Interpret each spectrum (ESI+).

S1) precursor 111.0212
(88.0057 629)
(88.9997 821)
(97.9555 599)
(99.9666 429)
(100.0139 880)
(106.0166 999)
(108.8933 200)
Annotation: Tentative composition C2H8O3P+. This scan alone may not settle the call. Some main peaks are unassigned, so the spectrum may be mixed. It comes off at 8.1 min.

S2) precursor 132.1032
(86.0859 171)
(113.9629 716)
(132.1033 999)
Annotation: Tentative composition C6H14NO2+. This scan alone may not settle the call. It comes off at 5.8 min.

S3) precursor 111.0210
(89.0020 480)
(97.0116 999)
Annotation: Tentative composition C2H8O3P+. This scan alone may not settle the call. It comes off at 8.6 min.

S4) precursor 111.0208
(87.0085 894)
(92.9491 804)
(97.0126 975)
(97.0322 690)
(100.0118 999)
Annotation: Tentative composition C3H8ClO2+. Some main peaks are unassigned, so the spectrum may be mixed. It comes off at 7.6 min.

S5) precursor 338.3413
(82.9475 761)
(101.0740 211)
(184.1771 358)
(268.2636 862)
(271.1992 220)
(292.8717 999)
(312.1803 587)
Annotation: Tentative composition C22H44NO+. This scan alone may not settle the call. It comes off at 8.5 min.

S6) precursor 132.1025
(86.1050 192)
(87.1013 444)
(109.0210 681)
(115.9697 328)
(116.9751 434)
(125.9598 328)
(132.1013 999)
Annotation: Tentative composition C6H14NO2+. Some main peaks are unassigned, so the spectrum may be mixed. It comes off at 7.6 min.

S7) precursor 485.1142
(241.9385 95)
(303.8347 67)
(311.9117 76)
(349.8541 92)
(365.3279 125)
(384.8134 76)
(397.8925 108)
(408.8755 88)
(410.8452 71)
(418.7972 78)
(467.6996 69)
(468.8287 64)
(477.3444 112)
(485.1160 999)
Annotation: Tentative composition C23H21F3N2NaO3S+. Another ion of the same compound would help confirm this. It comes off at 7.0 min.

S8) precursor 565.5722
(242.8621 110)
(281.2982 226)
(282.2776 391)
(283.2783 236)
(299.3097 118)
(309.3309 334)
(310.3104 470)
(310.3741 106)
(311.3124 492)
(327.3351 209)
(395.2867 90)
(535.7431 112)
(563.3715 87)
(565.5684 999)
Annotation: The ion is C36H73N2O2+. This scan alone may not settle the call. It comes off at 8.5 min.

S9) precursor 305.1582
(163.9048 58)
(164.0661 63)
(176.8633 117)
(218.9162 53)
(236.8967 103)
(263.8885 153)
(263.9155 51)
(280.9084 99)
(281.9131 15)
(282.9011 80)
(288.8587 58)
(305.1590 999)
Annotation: Tentative composition C12H26NaO7+. Another ion of the same compound would help confirm this. It comes off at 8.8 min.

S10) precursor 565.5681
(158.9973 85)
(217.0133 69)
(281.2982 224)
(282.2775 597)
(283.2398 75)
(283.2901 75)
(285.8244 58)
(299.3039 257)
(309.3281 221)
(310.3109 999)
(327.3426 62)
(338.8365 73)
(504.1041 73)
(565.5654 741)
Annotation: Assigned ions: 310.3109 C20H40NO+, 299.3039 C18H39N2O+, 282.2775 C18H36NO+, 281.2982 C18H37N2+. Likely N-[2-(hexadecanoylamino)ethyl]octadecanamide, CCCCCCCCCCCCCCCCCC(=O)NCCNC(=O)CCCCCCCCCCCCCCC or a close isomer (C36H72N2O2, [M+H]+). It comes off at 8.6 min.
Ranked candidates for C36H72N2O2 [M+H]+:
N-[2-(hexadecanoylamino)ethyl]octadecanamide, CCCCCCCCCCCCCCCCCC(=O)NCCNC(=O)CCCCCCCCCCCCCCC: 70%
not listed: 30%

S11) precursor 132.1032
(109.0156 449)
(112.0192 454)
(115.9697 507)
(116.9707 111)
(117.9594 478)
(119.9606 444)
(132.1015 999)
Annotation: Tentative composition C6H14NO2+. This scan alone may not settle the call. Some main peaks are unassigned, so the spectrum may be mixed. It comes off at 8.0 min.

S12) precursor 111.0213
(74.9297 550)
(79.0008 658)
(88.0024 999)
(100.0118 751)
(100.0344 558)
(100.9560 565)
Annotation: Tentative composition C2H8O3P+. This scan alone may not settle the call. Some main peaks are unassigned, so the spectrum may be mixed. It comes off at 7.8 min.

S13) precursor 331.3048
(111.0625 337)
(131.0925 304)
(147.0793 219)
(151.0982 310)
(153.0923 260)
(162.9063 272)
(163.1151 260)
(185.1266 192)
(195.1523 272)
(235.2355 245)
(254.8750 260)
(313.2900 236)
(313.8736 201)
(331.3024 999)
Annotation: Unknown. It comes off at 8.1 min.

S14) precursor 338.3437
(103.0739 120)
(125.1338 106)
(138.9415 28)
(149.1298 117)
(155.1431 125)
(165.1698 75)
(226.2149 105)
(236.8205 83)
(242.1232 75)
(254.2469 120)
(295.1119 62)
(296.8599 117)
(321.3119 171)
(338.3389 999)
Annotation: The ion is C22H44NO+. This scan alone may not settle the call. It comes off at 8.4 min.

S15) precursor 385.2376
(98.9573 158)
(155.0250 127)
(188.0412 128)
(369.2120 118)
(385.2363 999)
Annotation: The ion is C22H34NaO4+. Another ion of the same compound would help confirm this. It comes off at 7.9 min.

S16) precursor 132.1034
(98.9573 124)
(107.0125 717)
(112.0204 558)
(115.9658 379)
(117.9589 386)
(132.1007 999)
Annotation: Tentative composition C6H14NO2+. This scan alone may not settle the call. Some main peaks are unassigned, so the spectrum may be mixed. It comes off at 8.3 min.

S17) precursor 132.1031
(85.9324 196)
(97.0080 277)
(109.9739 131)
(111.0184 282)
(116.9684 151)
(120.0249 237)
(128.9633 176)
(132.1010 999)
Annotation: Tentative composition C6H14NO2+. This scan alone may not settle the call. Some main peaks are unassigned, so the spectrum may be mixed. It comes off at 8.6 min.

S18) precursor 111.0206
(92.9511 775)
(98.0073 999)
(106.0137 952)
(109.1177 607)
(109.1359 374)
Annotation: Tentative composition C2H8O3P+. Some main peaks are unassigned, so the spectrum may be mixed. It comes off at 8.4 min.

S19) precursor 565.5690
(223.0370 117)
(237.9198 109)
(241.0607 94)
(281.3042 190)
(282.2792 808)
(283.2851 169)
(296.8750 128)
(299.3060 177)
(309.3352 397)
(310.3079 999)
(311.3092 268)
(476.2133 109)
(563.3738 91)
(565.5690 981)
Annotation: Likely N-[2-(hexadecanoylamino)ethyl]octadecanamide, CCCCCCCCCCCCCCCCCC(=O)NCCNC(=O)CCCCCCCCCCCCCCC or a close isomer (C36H72N2O2, [M+H]+). Class: Fatty Acyls. This scan alone may not settle the call. It comes off at 8.6 min.
Ranked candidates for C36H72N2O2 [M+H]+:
N-[2-(hexadecanoylamino)ethyl]octadecanamide, CCCCCCCCCCCCCCCCCC(=O)NCCNC(=O)CCCCCCCCCCCCCCC: 74%
not listed: 26%

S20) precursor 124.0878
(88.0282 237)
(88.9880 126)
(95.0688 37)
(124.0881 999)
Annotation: Tentative composition C6H10N3+. This scan alone may not settle the call. It comes off at 7.0 min.

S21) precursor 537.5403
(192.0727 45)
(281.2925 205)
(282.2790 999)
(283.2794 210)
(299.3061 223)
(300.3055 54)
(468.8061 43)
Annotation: Fragment formulas: 299.3061 C18H39N2O+, 282.2790 C18H36NO+, 281.2925 C18H37N2+. Tentatively N-[2-(hexadecanoylamino)ethyl]hexadecanamide, CCCCCCCCCCCCCCCC(=O)NCCNC(=O)CCCCCCCCCCCCCCC or a related isomer (C34H68N2O2, [M+H]+). Class: Fatty Acyls. It comes off at 8.9 min.
Ranked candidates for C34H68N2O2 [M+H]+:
N-[2-(hexadecanoylamino)ethyl]hexadecanamide, CCCCCCCCCCCCCCCC(=O)NCCNC(=O)CCCCCCCCCCCCCCC: 66%
not listed: 34%

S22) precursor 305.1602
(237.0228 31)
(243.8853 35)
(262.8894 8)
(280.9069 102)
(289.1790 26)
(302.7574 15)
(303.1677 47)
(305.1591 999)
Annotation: Tentative composition C12H26NaO7+. Another ion of the same compound would help confirm this. It comes off at 8.7 min.

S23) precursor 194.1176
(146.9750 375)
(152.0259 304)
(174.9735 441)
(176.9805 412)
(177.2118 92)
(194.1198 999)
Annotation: Tentative composition C11H16NO2+. Some main peaks are unassigned, so the spectrum may be mixed. It comes off at 5.8 min.

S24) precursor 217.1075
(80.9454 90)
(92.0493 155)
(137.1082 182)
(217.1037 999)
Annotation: Reads as inorganic or metal-containing ion. This scan alone may not settle the call. It comes off at 8.6 min.

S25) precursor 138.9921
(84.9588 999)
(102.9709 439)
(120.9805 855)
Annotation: Probably not a sample metabolite as such: calcium adduct ion, CaCH7O5+. It comes off at 6.0 min.

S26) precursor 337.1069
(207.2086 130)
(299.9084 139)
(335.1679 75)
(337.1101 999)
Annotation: Tentative composition C20H17O5+. It comes off at 5.8 min.

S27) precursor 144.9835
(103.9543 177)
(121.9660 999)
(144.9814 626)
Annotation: Tentative composition C5H2N2NaS+. This scan alone may not settle the call. Some main peaks are unassigned, so the spectrum may be mixed. It comes off at 8.2 min.

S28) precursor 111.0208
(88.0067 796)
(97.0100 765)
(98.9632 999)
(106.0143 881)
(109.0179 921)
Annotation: Tentative composition C2H8O3P+. Some main peaks are unassigned, so the spectrum may be mixed. It comes off at 8.7 min.

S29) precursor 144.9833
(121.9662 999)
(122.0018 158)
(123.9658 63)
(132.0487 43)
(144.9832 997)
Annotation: The ion is C5H2N2NaS+. Some main peaks are unassigned, so the spectrum may be mixed. It comes off at 8.9 min.

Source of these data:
Species: Homo sapiens
Acquired on: maXis
Study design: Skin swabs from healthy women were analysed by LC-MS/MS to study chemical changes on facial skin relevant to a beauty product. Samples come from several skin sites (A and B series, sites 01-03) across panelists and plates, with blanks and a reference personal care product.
Method: C18 reverse phase, ESI positive, maXis
Extract: ethanol-water 1:1
Material: facial skin swab
Clinical group: healthy
Project: Shiseido skin samples
